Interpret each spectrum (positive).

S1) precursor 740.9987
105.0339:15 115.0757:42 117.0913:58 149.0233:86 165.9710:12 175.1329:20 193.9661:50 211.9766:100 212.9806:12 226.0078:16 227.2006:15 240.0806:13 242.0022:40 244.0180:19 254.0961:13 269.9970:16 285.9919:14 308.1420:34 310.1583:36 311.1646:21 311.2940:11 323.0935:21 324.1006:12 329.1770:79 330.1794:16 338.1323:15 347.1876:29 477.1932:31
Low-mass fragments fit 117.0913 C6H13O2+, 115.0757 C6H11O2+. RT = 41.4 min

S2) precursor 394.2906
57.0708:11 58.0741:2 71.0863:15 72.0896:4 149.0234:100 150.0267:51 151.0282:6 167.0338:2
Low-mass fragments fit 71.0863 C5H11+, 57.0708 C4H9+. RT = 41.4 min

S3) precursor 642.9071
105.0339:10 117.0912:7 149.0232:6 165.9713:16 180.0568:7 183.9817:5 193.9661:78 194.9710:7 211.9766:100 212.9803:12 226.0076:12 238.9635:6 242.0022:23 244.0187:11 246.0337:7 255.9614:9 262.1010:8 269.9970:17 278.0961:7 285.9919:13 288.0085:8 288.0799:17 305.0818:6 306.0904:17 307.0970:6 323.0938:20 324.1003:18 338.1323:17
Low-mass fragments fit 117.0912 C6H13O2+. RT = 41.4 min

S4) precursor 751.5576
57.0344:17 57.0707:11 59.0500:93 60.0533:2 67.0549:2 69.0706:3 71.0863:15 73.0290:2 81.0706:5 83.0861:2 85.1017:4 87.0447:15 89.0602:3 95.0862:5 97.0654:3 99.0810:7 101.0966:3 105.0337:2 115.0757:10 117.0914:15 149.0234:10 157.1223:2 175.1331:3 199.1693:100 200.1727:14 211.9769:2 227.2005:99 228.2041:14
Low-mass fragments fit 117.0914 C6H13O2+, 115.0757 C6H11O2+, 99.0810 C6H11O+, 95.0862 C7H11+, 87.0447 C4H7O2+, 71.0863 C5H11+, 59.0500 C3H7O+, 57.0707 C4H9+, 57.0344 C3H5O+. RT = 41.4 min

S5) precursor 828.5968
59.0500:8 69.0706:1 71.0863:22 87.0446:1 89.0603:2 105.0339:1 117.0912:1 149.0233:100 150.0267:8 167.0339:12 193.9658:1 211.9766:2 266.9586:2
Low-mass fragments fit 71.0863 C5H11+, 59.0500 C3H7O+. RT = 41.4 min

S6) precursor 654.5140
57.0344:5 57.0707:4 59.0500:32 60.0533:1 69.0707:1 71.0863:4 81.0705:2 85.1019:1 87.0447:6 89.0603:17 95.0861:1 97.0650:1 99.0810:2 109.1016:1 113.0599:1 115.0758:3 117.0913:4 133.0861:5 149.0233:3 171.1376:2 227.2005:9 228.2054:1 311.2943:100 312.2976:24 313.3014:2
Low-mass fragments fit 89.0603 C4H9O2+, 87.0447 C4H7O2+, 59.0500 C3H7O+, 57.0344 C3H5O+. Often a marker: 89.0603 (polyethylene glycol unit); isomers are possible. RT = 41.5 min

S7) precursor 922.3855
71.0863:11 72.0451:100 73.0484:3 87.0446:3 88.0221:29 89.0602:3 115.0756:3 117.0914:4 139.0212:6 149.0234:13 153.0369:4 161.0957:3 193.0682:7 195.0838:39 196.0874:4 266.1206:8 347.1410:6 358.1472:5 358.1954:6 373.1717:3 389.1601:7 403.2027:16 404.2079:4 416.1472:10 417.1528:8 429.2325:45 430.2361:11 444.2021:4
Low-mass fragments fit 72.0451 C3H6NO+, 71.0863 C5H11+. RT = 41.5 min

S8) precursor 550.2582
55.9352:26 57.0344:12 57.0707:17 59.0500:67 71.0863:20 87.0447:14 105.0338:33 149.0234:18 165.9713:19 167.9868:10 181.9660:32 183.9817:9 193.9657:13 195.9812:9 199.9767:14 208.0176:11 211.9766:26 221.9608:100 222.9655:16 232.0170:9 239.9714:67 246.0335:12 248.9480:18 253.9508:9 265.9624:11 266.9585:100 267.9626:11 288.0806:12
Low-mass fragments fit 87.0447 C4H7O2+, 71.0863 C5H11+, 59.0500 C3H7O+, 57.0707 C4H9+. RT = 41.5 min

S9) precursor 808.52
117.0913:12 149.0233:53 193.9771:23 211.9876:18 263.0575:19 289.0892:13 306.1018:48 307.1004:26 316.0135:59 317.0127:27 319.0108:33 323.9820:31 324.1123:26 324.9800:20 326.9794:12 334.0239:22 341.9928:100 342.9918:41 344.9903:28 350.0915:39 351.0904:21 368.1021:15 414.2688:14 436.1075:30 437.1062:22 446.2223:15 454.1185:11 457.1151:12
Low-mass fragments fit 117.0913 C6H13O2+. RT = 41.6 min

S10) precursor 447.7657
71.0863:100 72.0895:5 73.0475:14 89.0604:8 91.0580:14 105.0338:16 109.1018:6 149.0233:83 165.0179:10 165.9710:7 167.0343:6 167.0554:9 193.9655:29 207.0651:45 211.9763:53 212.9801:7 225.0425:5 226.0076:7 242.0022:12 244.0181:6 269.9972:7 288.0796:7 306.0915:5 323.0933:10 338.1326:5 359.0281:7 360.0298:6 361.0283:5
Low-mass fragments fit 109.1018 C8H13+, 89.0604 C4H9O2+, 71.0863 C5H11+. RT = 41.6 min

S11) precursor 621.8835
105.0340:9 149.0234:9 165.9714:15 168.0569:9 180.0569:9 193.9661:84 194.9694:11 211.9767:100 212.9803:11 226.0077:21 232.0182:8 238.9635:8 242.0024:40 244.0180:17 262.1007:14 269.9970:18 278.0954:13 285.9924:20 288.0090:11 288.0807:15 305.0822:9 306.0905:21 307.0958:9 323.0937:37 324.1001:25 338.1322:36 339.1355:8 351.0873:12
Low-mass fragments fit 168.0569 C10H6N3+. RT = 41.6 min

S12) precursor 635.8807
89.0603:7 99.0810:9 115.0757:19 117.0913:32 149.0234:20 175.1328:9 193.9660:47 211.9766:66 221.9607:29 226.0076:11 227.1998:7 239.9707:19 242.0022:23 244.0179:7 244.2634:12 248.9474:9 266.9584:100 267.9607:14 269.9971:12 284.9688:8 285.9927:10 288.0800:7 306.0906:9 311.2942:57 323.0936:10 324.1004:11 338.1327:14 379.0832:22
Low-mass fragments fit 117.0913 C6H13O2+, 115.0757 C6H11O2+, 99.0810 C6H11O+, 89.0603 C4H9O2+. RT = 41.6 min

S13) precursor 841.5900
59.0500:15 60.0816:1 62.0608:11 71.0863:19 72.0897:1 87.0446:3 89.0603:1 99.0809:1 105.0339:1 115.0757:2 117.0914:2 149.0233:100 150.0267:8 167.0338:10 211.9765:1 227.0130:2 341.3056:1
Low-mass fragments fit 71.0863 C5H11+, 62.0608 C2H8NO+, 59.0500 C3H7O+. RT = 41.6 min

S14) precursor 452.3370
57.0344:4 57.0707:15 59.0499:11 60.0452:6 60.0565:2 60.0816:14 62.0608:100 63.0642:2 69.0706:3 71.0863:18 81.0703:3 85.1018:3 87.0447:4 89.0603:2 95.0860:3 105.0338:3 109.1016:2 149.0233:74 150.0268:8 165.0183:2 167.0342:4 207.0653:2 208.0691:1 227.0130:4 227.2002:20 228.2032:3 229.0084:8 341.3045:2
Low-mass fragments fit 71.0863 C5H11+, 62.0608 C2H8NO+, 60.0816 C3H10N+, 60.0452 C2H6NO+, 59.0499 C3H7O+, 57.0707 C4H9+. RT = 41.6 min

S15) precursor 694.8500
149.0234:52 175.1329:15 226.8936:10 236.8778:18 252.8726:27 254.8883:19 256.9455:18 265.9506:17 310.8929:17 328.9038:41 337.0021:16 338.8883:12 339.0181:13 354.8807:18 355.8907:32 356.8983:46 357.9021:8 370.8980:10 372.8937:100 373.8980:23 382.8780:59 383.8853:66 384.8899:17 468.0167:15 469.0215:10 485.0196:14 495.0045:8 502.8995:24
Reads as inorganic or metal-containing ion. Estimated probability 0.80. RT = 41.6 min

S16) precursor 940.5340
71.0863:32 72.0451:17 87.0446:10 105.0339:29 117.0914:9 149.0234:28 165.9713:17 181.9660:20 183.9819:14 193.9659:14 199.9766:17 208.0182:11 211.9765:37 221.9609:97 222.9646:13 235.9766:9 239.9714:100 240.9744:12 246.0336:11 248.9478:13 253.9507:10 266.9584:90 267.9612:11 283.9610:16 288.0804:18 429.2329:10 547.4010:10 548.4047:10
Low-mass fragments fit 117.0914 C6H13O2+, 87.0446 C4H7O2+, 72.0451 C3H6NO+, 71.0863 C5H11+. RT = 41.7 min

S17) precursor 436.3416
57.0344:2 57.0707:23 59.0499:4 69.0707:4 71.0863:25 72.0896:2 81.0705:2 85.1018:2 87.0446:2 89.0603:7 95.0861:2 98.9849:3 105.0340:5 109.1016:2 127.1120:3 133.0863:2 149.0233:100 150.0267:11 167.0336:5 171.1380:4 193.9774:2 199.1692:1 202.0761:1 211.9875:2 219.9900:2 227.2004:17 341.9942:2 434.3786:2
Low-mass fragments fit 89.0603 C4H9O2+, 71.0863 C5H11+, 57.0707 C4H9+. RT = 41.7 min

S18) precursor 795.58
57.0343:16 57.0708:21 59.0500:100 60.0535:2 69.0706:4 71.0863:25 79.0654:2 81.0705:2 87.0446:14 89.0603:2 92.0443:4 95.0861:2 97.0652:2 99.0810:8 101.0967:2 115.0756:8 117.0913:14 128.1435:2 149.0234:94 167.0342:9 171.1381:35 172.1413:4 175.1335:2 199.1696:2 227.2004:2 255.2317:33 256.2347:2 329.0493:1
Low-mass fragments fit 117.0913 C6H13O2+, 115.0756 C6H11O2+, 99.0810 C6H11O+, 87.0446 C4H7O2+, 71.0863 C5H11+, 59.0500 C3H7O+, 57.0708 C4H9+, 57.0343 C3H5O+. RT = 41.8 min

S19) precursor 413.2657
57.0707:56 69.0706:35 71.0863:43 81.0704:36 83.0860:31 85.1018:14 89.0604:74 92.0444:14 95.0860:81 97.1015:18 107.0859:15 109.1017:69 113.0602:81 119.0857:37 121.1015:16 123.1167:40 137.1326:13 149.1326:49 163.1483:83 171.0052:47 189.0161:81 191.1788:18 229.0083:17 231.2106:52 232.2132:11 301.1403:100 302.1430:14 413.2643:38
Low-mass fragments fit 121.1015 C9H13+, 119.0857 C9H11+, 113.0602 C6H9O2+, 109.1017 C8H13+, 107.0859 C8H11+, 97.1015 C7H13+, 95.0860 C7H11+, 89.0604 C4H9O2+, 85.1018 C6H13+, 83.0860 C6H11+, 81.0704 C6H9+, 71.0863 C5H11+, 69.0706 C5H9+, 57.0707 C4H9+. Often a marker: 89.0604 (polyethylene glycol unit); isomers are possible. RT = 41.8 min

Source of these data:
Organism: Theonella swinhoei
MS platform: Q Exactive
Preparation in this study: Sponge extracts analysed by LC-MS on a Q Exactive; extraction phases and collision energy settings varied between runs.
Dataset: Theonella swinhoei (white chemotype)
Accession: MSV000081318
